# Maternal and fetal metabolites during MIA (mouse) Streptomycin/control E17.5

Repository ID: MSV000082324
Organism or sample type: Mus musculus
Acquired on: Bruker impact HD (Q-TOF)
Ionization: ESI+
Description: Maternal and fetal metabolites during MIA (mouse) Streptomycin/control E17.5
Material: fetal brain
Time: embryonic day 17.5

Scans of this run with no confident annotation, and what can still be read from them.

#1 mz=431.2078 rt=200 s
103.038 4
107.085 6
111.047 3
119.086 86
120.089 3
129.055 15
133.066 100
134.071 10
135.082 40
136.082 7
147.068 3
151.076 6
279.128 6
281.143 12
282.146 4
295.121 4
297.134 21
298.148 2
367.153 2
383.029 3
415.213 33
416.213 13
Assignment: Best ion formula, uncertain: C24H31O7+. Estimated probability 0.58.
Assigned peaks: 107.085: C8H11+ | 119.086: C9H11+ | 129.055: C6H9O3+ | 133.066: C9H9O+ | 135.082: C9H11O+ | 151.076: C9H11O2+ | 281.143: C15H21O5+ (C9H10O2 lost) | 295.121: C15H19O6+ (C9H12O lost) | 297.134: C15H21O6+ (C9H10O lost)

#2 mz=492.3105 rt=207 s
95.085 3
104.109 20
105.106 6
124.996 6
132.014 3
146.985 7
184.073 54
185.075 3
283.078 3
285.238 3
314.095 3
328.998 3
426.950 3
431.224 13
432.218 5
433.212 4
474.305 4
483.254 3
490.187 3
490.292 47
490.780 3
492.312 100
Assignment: Probably LPC 16:2, C24H46NO7P, as [M+H]+. Estimated probability 0.79.
Assigned peaks: 95.085: C7H11+ | 104.109: C5H14NO+ | 146.985: C4H4O4P+ | 184.073: C5H15NO4P+ | 474.305: C24H45NO6P+ (H2O lost) | 492.312: C24H47NO7P+ (precursor)

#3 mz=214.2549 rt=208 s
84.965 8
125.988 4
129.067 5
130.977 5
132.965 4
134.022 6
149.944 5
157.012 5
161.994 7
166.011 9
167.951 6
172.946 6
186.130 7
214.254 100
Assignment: Best ion formula, uncertain: C14H32N+. This scan alone may not settle the call.

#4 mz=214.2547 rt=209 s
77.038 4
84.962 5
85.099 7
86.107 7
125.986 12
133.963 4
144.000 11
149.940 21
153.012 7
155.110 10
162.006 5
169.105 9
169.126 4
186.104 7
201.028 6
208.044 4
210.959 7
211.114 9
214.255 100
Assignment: Best ion formula, uncertain: C14H32N+. This scan alone may not settle the call.

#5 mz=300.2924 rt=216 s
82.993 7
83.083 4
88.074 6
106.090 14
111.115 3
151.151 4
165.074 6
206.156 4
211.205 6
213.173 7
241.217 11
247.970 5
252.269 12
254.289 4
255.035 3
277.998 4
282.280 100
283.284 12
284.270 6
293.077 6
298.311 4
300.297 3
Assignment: Ion C18H38NO2+, likely [M+H]+ of C18H37NO2; structure open. Estimated probability 0.79.
Assigned peaks: 241.217: C15H29O2+ (C3H9N lost) | 252.269: C17H34N+ (CH4O2 lost) | 282.280: C18H36NO+ (H2O lost)

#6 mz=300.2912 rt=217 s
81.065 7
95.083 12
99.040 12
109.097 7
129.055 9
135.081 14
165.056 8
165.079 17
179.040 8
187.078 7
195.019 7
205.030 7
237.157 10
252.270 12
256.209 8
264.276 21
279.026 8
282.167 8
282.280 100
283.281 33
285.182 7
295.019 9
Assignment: Composition C18H38NO2+; not identified further.

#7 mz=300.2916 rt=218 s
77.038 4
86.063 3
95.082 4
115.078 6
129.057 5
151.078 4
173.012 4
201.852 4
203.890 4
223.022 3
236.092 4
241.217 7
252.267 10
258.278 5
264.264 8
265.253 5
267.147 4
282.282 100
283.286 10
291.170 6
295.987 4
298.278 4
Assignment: Ion C18H38NO2+, likely [M+H]+ of C18H37NO2; structure open. Estimated probability 0.90.
Assigned peaks: 115.078: C6H11O2+ (C12H27N lost) | 241.217: C15H29O2+ (C3H9N lost) | 258.278: C16H36NO+ (C2H2O lost) | 265.253: C18H33O+ (H2O + NH3 lost) | 282.282: C18H36NO+ (H2O lost)

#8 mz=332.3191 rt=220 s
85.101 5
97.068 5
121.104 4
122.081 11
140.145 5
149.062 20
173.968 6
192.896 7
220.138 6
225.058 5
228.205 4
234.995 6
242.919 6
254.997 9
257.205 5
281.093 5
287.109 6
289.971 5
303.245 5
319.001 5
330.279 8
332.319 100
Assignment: Best ion formula, uncertain: C19H42NO3+. This scan alone may not settle the call.

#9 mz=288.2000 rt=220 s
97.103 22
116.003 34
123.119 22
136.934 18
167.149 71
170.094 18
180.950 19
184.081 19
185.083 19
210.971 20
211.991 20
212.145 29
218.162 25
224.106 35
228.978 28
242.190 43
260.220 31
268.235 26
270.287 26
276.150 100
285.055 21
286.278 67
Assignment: Fragments with one fitting formula: 123.119 C9H15+, 97.103 C7H13+.

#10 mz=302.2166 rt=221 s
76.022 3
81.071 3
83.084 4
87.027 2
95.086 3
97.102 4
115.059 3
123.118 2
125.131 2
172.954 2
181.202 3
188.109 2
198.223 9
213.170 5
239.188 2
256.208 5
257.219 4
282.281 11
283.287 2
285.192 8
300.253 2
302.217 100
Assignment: Ion C16H32NO2S+, likely [M+H]+ of C16H31NO2S; structure open. Likely class: Carboxylic acids and derivatives. This scan alone may not settle the call. Estimated probability 0.85.
Structure candidates for C16H31NO2S [M+H]+, most likely first: 2-dodecyl-1,3-thiazolidine-4-carboxylic acid, CCCCCCCCCCCCC1NC(C(=O)O)CS1, p=39% | none of these, p=61%
Assigned peaks: 76.022: C2H6NS+ | 81.071: C6H9+ | 83.084: C6H11+ | 87.027: C4H7S+ | 95.086: C7H11+ | 97.102: C7H13+ | 115.059: C6H11S+ (C10H21NO2 lost) | 123.118: C9H15+ (C7H17NO2S lost) | 198.223: C13H28N+ (C3H4O2S lost) | 213.170: C13H25S+ (C3H7NO2 lost) | 285.192: C16H29O2S+ (NH3 lost) | 302.217: C16H32NO2S+ (precursor)

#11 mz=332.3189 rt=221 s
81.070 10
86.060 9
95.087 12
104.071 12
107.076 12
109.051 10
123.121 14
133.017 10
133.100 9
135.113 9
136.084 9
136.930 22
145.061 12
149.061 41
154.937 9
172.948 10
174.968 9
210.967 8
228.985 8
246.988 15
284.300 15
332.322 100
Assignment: Best ion formula, uncertain: C19H42NO3+. This scan alone may not settle the call.

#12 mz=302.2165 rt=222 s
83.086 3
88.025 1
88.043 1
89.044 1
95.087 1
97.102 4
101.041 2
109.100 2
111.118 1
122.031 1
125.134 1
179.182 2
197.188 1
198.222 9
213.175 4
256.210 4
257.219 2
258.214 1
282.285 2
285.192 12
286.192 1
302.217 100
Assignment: Best ion formula, uncertain: C16H32NO2S+. Estimated probability 0.76.
Assigned peaks: 83.086: C6H11+ | 89.044: C4H9S+ | 95.087: C7H11+ | 97.102: C7H13+ | 109.100: C8H13+ (C8H19NO2S lost) | 111.118: C8H15+ (C8H17NO2S lost) | 125.134: C9H17+ (C7H15NO2S lost) | 179.182: C13H23+ (C3H9NO2S lost) | 198.222: C13H28N+ (C3H4O2S lost) | 256.210: C15H30NS+ (CH2O2 lost) | 285.192: C16H29O2S+ (NH3 lost) | 302.217: C16H32NO2S+ (precursor)

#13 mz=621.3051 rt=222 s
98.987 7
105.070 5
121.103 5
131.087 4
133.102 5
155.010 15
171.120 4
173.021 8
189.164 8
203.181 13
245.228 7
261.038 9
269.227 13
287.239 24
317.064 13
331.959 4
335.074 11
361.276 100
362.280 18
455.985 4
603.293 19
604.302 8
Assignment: Probably LPI 20:4, C29H49O12P, as [M+H]+. Estimated probability 0.86.
Assigned peaks: 105.070: C8H9+ | 121.103: C9H13+ | 131.087: C10H11+ | 133.102: C10H13+ | 155.010: C3H8O5P+ | 173.021: C3H10O6P+ | 189.164: C14H21+ | 203.181: C15H23+ | 245.228: C18H29+ | 269.227: C20H29+ | 287.239: C20H31O+ | 361.276: C23H37O3+ | 603.293: C29H48O11P+ (H2O lost)

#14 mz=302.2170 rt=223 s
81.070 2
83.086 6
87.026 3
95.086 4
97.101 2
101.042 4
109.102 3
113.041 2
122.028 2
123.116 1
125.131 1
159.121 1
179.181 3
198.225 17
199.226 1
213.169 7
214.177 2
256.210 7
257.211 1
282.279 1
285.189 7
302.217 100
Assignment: [M+H]+ of C16H31NO2S; a weak lead is 2-dodecyl-1,3-thiazolidine-4-carboxylic acid, CCCCCCCCCCCCC1NC(C(=O)O)CS1 or something close to it. Likely class: Carboxylic acids and derivatives. Estimated probability 0.52.
Structure candidates for C16H31NO2S [M+H]+, most likely first: 2-dodecyl-1,3-thiazolidine-4-carboxylic acid, CCCCCCCCCCCCC1NC(C(=O)O)CS1, p=36% | none of these, p=64%
Assigned peaks: 81.070: C6H9+ | 83.086: C6H11+ | 87.026: C4H7S+ | 95.086: C7H11+ | 97.101: C7H13+ | 101.042: C5H9S+ | 109.102: C8H13+ (C8H19NO2S lost) | 113.041: C6H9S+ (C10H23NO2 lost) | 122.028: C3H8NO2S+ (C13H24 lost) | 123.116: C9H15+ (C7H17NO2S lost) | 159.121: C9H19S+ (C7H13NO2 lost) | 179.181: C13H23+ (C3H9NO2S lost) | 198.225: C13H28N+ (C3H4O2S lost) | 213.169: C13H25S+ (C3H7NO2 lost) | 256.210: C15H30NS+ (CH2O2 lost) | 285.189: C16H29O2S+ (NH3 lost) | 302.217: C16H32NO2S+ (precursor)

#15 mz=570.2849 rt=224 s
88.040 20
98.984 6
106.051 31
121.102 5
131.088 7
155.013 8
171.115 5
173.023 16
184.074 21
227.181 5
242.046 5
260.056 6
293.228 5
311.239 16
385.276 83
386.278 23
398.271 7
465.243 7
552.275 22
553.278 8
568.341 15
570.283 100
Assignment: Probably LPS 22:6, C28H44NO9P, as [M+H]+. Estimated probability 0.89.
Assigned peaks: 88.040: C3H6NO2+ | 98.984: H4O4P+ | 106.051: C3H8NO3+ | 121.102: C9H13+ | 131.088: C10H11+ | 184.074: C5H15NO4P+ | 227.181: C17H23+ | 465.243: C25H38O6P+ (C3H7NO3 lost) | 552.275: C28H43NO8P+ (H2O lost) | 570.283: C28H45NO9P+ (precursor)

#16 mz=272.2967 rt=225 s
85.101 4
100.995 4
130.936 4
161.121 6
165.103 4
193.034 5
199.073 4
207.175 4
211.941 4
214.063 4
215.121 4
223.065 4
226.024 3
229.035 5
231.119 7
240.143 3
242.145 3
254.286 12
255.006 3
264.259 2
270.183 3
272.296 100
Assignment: Best ion formula, uncertain: C17H38NO+. This scan alone may not settle the call.

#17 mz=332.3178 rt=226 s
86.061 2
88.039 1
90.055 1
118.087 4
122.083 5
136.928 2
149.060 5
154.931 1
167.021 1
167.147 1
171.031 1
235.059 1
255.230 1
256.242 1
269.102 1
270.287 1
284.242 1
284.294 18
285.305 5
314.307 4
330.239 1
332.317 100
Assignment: Ion C19H42NO3+, likely [M+H]+ of C19H41NO3; structure open. Estimated probability 0.73.
Structure candidates for C19H41NO3 [M+H]+, most likely first: CCCCCCCCCCCCCCC[N+]([O-])(CCO)CCO (in silico), p=20% | none of these, p=80%
Assigned peaks: 86.061: C4H8NO+ | 88.039: C3H6NO2+ | 90.055: C3H8NO2+ | 118.087: C5H12NO2+ | 122.083: C4H12NO3+ | 284.294: C18H38NO+ (CH4O2 lost) | 314.307: C19H40NO2+ (H2O lost) | 332.317: C19H42NO3+ (precursor)

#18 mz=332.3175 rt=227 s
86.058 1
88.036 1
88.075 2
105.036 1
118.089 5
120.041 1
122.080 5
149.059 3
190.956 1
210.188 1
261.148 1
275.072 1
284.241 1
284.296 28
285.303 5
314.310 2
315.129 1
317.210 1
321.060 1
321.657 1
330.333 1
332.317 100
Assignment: Best ion formula, uncertain: C19H42NO3+. This scan alone may not settle the call. Estimated probability 0.79.
Assigned peaks: 88.075: C4H10NO+ | 122.080: C4H12NO3+ | 284.296: C18H38NO+ (CH4O2 lost) | 314.310: C19H40NO2+ (H2O lost) | 332.317: C19H42NO3+ (precursor)

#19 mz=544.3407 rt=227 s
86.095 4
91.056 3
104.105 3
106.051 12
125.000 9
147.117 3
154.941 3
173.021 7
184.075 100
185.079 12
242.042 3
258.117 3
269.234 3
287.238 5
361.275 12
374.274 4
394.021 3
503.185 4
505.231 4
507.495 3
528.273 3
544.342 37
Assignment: Probably LPC 20:4, C28H50NO7P, as [M+H]+. Estimated probability 0.76.
Assigned peaks: 106.051: C3H8NO3+ | 125.000: C2H6O4P+ | 173.021: C3H10O6P+ | 287.238: C20H31O+ | 361.275: C23H37O3+ (C5H14NO4P lost) | 544.342: C28H51NO7P+ (precursor)

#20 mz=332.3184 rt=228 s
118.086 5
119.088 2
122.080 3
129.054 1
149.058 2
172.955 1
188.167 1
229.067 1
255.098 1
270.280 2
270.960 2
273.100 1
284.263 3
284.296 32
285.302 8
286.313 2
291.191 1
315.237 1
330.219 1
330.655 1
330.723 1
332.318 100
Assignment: Ion C19H42NO3+, likely [M+H]+ of C19H41NO3; structure open. Estimated probability 0.74.
Structure candidates for C19H41NO3 [M+H]+, most likely first: CCCCCCCCCCCCCCC[N+]([O-])(CCO)CCO (in silico), p=20% | none of these, p=80%
Assigned peaks: 118.086: C5H12NO2+ | 122.080: C4H12NO3+ | 270.280: C17H36NO+ (C2H6O2 lost) | 284.263: C17H34NO2+ (C2H8O lost) | 284.296: C18H38NO+ (CH4O2 lost) | 286.313: C18H40NO+ (CH2O2 lost) | 332.318: C19H42NO3+ (precursor)

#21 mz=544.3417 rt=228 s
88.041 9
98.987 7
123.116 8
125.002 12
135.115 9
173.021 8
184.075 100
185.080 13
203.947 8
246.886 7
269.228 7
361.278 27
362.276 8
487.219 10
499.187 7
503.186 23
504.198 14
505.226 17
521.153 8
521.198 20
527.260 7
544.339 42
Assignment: A weak lead: LPC 20:4, C28H50NO7P, [M+H]+. Estimated probability 0.58.
Assigned peaks: 88.041: C3H6NO2+ | 123.116: C9H15+ | 125.002: C2H6O4P+ | 173.021: C3H10O6P+ | 184.075: C5H15NO4P+ | 269.228: C20H29+ | 361.278: C23H37O3+ (C5H14NO4P lost) | 544.339: C28H51NO7P+ (precursor)

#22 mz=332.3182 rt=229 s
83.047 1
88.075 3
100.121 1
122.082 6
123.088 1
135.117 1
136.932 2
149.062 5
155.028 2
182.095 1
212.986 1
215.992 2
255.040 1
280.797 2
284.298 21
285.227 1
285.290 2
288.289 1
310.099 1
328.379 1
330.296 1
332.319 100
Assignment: Best ion formula, uncertain: C19H42NO3+. This scan alone may not settle the call. Estimated probability 0.77.
Assigned peaks: 88.075: C4H10NO+ | 122.082: C4H12NO3+ | 135.117: C10H15+ (C9H27NO3 lost) | 284.298: C18H38NO+ (CH4O2 lost) | 288.289: C17H38NO2+ (C2H4O lost) | 332.319: C19H42NO3+ (precursor)
